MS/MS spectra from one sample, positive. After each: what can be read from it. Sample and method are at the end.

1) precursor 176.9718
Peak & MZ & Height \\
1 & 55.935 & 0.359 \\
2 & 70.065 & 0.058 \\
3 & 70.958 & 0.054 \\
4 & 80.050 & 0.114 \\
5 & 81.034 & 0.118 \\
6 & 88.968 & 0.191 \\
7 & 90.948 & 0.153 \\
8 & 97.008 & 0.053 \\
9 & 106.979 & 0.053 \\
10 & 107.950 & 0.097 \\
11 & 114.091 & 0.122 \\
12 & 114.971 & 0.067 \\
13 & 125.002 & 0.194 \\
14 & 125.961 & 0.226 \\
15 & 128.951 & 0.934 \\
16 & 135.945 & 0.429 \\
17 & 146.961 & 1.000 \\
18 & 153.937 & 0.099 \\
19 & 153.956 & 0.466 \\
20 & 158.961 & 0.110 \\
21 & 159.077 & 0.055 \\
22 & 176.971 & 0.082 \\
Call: Reads as inorganic or metal-containing ion. tR 0.5 min.

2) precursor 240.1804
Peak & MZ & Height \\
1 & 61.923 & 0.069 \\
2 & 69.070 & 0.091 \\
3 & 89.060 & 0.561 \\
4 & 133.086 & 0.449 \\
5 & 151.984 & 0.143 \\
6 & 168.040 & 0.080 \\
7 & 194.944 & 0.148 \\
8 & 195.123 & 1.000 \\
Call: Tentatively 3,6,9,12-Tetraoxatetradecan-1-ol, CCOCCOCCOCCOCCO (C10H22O5, [M+NH4]+). Likely class: Organooxygen compounds. tR 0.6 min.
Annotated peaks: m/z 69.070 C5H9+; m/z 89.060 C4H9O2+; m/z 195.123 C8H19O5+ loss of C2H7N
Chance of each structure for C10H22O5 [M+NH4]+: 3,6,9,12-Tetraoxatetradecan-1-ol, CCOCCOCCOCCOCCO (0.60); something else (0.40)

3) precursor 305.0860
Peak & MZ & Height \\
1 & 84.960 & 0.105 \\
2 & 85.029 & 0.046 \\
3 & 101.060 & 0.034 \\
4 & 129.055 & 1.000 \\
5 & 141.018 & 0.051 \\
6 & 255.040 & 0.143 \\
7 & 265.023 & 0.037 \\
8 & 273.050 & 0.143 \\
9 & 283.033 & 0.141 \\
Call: C12H17O9+; most likely C12H16O9 as [M+H]+. No structure assigned. tR 0.6 min.
Annotated peaks: m/z 85.029 C4H5O2+; m/z 129.055 C6H9O3+; m/z 141.018 C6H5O4+
Chance of each structure for C12H16O9 [M+H]+: CC1=C(OC2OC(C(=O)O)C(O)C(O)C2O)C(=O)C(C)O1 (in silico) (0.14); something else (0.86)

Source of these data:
Organism or sample type: Homo sapiens
Acquired on: Q Exactive
Study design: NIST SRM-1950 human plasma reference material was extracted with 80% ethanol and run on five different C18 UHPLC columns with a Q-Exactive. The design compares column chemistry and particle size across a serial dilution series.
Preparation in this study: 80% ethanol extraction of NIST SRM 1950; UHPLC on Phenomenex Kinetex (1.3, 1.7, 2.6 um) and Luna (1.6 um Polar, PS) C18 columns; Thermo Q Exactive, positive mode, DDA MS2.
Extract: 80% ethanol
Method: Kinetex 1.3 um C18
Dose: dilution factor 1
Material: serum (NIST SRM 1950)
Data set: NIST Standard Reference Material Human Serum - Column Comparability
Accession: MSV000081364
